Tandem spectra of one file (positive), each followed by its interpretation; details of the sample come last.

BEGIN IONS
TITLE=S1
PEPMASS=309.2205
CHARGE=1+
50.959 4
81.070 16 C6H9+
95.085 5 C7H11+
109.101 6 C8H13+
123.080 5 C8H11O+
131.086 4 C10H11+
157.102 5 C12H13+
159.117 5 C12H15+
171.119 4
176.040 5
183.117 5 C14H15+
185.133 6 C14H17+
187.146 4
209.132 4 C16H17+
211.148 9 C16H19+
235.148 6 C18H19+
251.179 10 C19H23+
253.195 7 C19H25+
281.225 8 C21H29+
291.209 27
309.222 100 C22H29O+ (precursor)
END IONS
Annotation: Composition C22H29O+; not identified further. Confidence 0.98. Retention 250 s.
Chance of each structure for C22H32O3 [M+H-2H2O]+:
- CC(C(=O)O)C1CCC2C3C=CC4=CC(O)CCC4(C)C3CCC12C (in silico) (0.13)
- CC12CCC(O)C=C1CCC1C2CCC2(C)C1CCC21CCC(=O)O1 (0.07)
- CC(C=O)C1CCC2C3=CC=C4CC(O)CC(O)C4(C)C3CCC21C (0.07)
- CC(C=O)C1CCC2C3=CC=C4CC(O)(O)CCC4(C)C3CCC21C (0.04)
- not listed (0.69)

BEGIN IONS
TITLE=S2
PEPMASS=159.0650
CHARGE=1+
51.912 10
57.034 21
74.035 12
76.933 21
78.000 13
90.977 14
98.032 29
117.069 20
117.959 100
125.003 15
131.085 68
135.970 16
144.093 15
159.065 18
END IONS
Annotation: Best ion formula, uncertain: C7H11O4+. A better scan would help confirm this. Retention 244 s.

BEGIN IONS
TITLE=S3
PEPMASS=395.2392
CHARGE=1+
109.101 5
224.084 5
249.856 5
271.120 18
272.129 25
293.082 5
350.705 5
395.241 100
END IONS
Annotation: Best ion formula, uncertain: C20H36NaO6+. A better scan would help confirm this. Retention 259 s.

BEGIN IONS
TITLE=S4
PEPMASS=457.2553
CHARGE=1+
53.055 1
57.039 1
61.944 1
124.095 1
179.220 1
211.989 1
439.245 29 C25H36NaO5+
440.248 5
457.255 100 C25H38NaO6+ (precursor)
END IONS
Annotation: Best ion formula, uncertain: C25H38NaO6+. Confidence 0.81. Retention 251 s.

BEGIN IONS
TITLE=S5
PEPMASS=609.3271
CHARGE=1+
78.991 2
124.076 10 C7H10NO+
164.071 3
180.102 100 C10H14NO2+
182.080 5 C9H12NO3+
238.035 3
278.338 3
287.138 4
303.170 40 C17H23N2O3+
359.999 3
565.663 3
588.899 3
END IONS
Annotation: Best ion formula, uncertain: C33H45N4O7+. Likely class: Tetrapyrroles and derivatives. Confidence 0.87. Retention 256 s.

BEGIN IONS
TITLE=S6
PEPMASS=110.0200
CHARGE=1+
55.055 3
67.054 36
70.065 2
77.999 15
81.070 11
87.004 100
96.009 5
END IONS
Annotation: Probably not a sample metabolite as such: magnesium adduct ion, MgC2H4N3O+. A better scan would help confirm this. Confidence 0.90. Retention 267 s.

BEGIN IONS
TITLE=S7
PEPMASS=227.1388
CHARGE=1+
55.055 5 C4H7+
57.070 3
69.070 58 C5H9+
71.086 2
86.096 4
87.019 10 C2H3N2O2+
97.028 3
111.117 10 C8H15+
129.066 2
139.112 100 C9H15O+
140.115 5
156.138 6 C9H18NO+
157.060 7 C6H9N2O3+
199.144 3
END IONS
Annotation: Tentatively pentobarbital, CCCC(C)C1(CC)C(=O)NC(=O)NC1=O (C11H18N2O3, [M+H]+). Likely class: Diazines. Confidence 0.66. Retention 252 s.
Chance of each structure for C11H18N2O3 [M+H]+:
- pentobarbital, CCCC(C)C1(CC)C(=O)NC(=O)NC1=O (0.66)
- Amobarbital, CCC1(CCC(C)C)C(=O)N=C(O)NC1=O (0.20)
- not listed (0.14)

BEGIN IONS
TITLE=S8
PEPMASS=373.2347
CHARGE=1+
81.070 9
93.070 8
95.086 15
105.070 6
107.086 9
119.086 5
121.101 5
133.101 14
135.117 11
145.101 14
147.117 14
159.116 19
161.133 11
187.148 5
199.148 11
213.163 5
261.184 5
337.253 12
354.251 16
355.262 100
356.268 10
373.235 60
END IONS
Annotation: Best ion formula, uncertain: C21H34NaO4+. Retention 256 s.

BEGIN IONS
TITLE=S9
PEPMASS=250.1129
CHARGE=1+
69.070 15 C5H9+
134.046 4
182.049 100 C6H8N5S+
183.053 4
194.049 14 C7H8N5S+
250.112 44 C11H16N5S+ (precursor)
END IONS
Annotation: Tentatively N-(3-methylbut-2-enyl)-2-methylsulfanyl-7H-purin-6-amine, CSc1nc(NCC=C(C)C)c2[nH]cnc2n1 (C11H15N5S, [M+H]+). Confidence 0.62. Retention 253 s.
Chance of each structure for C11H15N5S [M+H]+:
- N-(3-methylbut-2-enyl)-2-methylsulfanyl-7H-purin-6-amine, CSc1nc(NCC=C(C)C)c2[nH]cnc2n1 (0.62)
- not listed (0.38)

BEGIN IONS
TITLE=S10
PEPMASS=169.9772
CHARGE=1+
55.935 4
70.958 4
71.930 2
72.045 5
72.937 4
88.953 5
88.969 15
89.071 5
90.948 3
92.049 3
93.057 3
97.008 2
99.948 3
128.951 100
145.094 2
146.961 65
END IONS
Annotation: Reads as inorganic or metal-containing ion. Confidence 0.80. Retention 265 s.

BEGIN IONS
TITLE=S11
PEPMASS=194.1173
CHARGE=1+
58.066 18 C3H8N+
71.952 28
107.049 3 C7H7O+
111.968 8
112.967 5
112.978 10
129.979 2
130.989 14
135.044 68 C8H7O2+
194.117 100 C11H16NO2+ (precursor)
END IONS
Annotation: C11H16NO2+; most likely C11H16NO2 as [M]+. No structure assigned. Confidence 0.81. Retention 245 s.
Chance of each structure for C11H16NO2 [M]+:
- (4-carboxyphenyl)methyl-trimethylazanium, C[N+](C)(C)Cc1ccc(C(=O)O)cc1 (0.48)
- (3-carboxyphenyl)methyl-trimethylazanium, C[N+](C)(C)Cc1cccc(C(=O)O)c1 (0.03)
- not listed (0.49)

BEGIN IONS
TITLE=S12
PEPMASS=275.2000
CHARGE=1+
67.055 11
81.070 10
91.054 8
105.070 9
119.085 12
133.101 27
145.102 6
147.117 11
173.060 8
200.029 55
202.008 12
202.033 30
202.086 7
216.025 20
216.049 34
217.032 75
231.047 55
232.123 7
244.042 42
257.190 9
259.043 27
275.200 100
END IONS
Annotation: Composition C18H27O2+; not identified further. Much of the strong signal is not assigned to this ion. Retention 252 s.

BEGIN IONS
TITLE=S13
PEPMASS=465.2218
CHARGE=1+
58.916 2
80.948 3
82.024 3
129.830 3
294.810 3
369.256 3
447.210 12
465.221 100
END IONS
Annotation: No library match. Candidate ion formulas, none certain: C26H38ClO3S+ (38% of fragment height). Retention 239 s.

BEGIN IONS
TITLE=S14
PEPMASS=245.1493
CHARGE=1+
55.055 3
57.070 10 C4H9+
61.040 74
69.070 59 C5H9+
70.073 3
71.086 13 C5H11+
86.096 6 C5H12N+
87.019 7 C2H3N2O2+
87.080 7 C5H11O+
111.117 38 C8H15+
114.055 2
139.112 100 C9H15O+
140.115 5
156.138 18 C9H18NO+
157.061 4 C6H9N2O3+
157.122 19 C9H17O2+
182.118 5 C10H16NO2+
184.133 4 C10H18NO2+
199.144 8 C10H19N2O2+
202.032 3
227.139 10 C11H19N2O3+
245.149 7 C11H21N2O4+ (precursor)
END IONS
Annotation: Tentatively 2-(carbamoylcarbamoyl)-2-ethyl-3-methylhexanoic acid, CCCC(C)C(CC)(C(=O)O)C(=O)NC(N)=O (C11H20N2O4, [M+H]+). Confidence 0.67. Retention 252 s.
Chance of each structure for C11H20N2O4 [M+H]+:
- 2-(carbamoylcarbamoyl)-2-ethyl-3-methylhexanoic acid, CCCC(C)C(CC)(C(=O)O)C(=O)NC(N)=O (0.67)
- not listed (0.33)

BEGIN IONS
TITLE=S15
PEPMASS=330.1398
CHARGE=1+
62.982 6
82.945 7
194.040 7 C4H8N3O6+
217.056 13 C6H9N4O5+
219.035 11 C5H7N4O6+
237.046 82
260.062 100 C7H10N5O6+
330.139 57 C12H20N5O6+ (precursor)
END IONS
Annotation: C12H20N5O6+; most likely C6H8N2O3 as [2M+NH4]+. No structure assigned. Another ion of the same compound would help confirm this. Confidence 0.85. Retention 241 s.

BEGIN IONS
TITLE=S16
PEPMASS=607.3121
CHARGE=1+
124.076 10 C7H10NO+
180.102 100 C10H14NO2+
181.105 3
303.169 40 C17H23N2O3+
523.291 2
579.370 3
END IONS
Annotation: Best ion formula, uncertain: C33H43N4O7+. Likely class: Tetrapyrroles and derivatives. Confidence 0.72. Retention 245 s.

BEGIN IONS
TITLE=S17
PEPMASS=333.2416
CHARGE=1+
56.913 3
64.055 3
67.055 5 C5H7+
81.070 8 C6H9+
90.078 3
93.070 9 C7H9+
95.085 7 C7H11+
107.086 6 C8H11+
121.101 6 C9H13+
135.081 4 C9H11O+
135.116 14 C10H15+
145.101 4 C11H13+
147.116 5 C11H15+
149.132 17 C11H17+
151.112 4 C10H15O+
161.132 15 C12H17+
173.133 4 C13H17+
279.211 5 C21H27+
297.221 6 C21H29O+
301.069 4
333.242 100 C21H33O3+ (precursor)
END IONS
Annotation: C21H33O3+; most likely C21H32O3 as [M+H]+. No structure assigned. Confidence 0.85. Retention 254 s.
Chance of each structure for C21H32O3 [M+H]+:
- oxymetholone, CC12CC(=CO)C(=O)CC1CCC1C2CCC2(C)C1CCC2(C)O (0.12)
- Alfaxalone, CC(=O)C1CCC2C3CCC4CC(O)CCC4(C)C3C(=O)CC12C (0.04)
- CC(=O)C1=CCC2C3CCC4CC(O)C(O)CC4(C)C3CCC12C (0.03)
- CC12CCC3C(CCC4CC(O)CCC43C)C1CC=C2C(=O)CO (in silico) (0.03)
- not listed (0.78)

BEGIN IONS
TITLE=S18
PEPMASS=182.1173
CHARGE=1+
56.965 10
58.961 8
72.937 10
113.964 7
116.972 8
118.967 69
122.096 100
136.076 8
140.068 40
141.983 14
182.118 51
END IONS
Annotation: C10H16NO2+; most likely C10H15NO2 as [M+H]+. No structure assigned. Retention 247 s.

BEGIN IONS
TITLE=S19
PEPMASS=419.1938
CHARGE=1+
50.035 4
57.039 5
62.061 10 C2H8NO+
148.074 9 C7H11NNaO+
171.122 7
229.818 6
261.145 6
294.109 100 C16H17NNaO3+
309.680 6
313.151 66 C16H22N2NaO3+
341.803 6
400.320 7
419.193 78 C23H28N2NaO4+ (precursor)
END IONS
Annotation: C23H28N2NaO4+; most likely C23H28N2O4 as [M+Na]+. No structure assigned. Confidence 0.77. Retention 268 s.

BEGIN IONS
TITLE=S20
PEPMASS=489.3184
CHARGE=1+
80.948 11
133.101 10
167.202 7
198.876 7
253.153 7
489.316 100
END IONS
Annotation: Best ion formula, uncertain: C27H46NaO6+. A better scan would help confirm this. Retention 256 s.

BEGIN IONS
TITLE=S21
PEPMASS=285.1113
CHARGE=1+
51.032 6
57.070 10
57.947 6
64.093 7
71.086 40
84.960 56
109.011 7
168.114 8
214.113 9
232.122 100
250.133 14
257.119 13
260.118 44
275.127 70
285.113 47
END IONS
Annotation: Probably not a sample metabolite as such: calcium adduct ion, CaC11H21N2O4+. Confidence 0.53. Retention 253 s.

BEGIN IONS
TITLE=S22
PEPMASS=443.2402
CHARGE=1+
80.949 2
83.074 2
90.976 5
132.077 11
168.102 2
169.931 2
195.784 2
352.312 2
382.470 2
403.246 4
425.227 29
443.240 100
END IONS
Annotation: Composition C24H36NaO6+; not identified further. A better scan would help confirm this. Retention 237 s.

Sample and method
Organism or sample type: Rattus
Acquired on: Q Exactive
Preparation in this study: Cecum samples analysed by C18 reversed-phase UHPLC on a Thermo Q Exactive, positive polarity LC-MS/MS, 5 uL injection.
Material: cecum
Method: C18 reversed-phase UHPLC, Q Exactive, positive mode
Data set: SEED - Rat Cecum
Keywords: SEED, CMI, rat, cecum
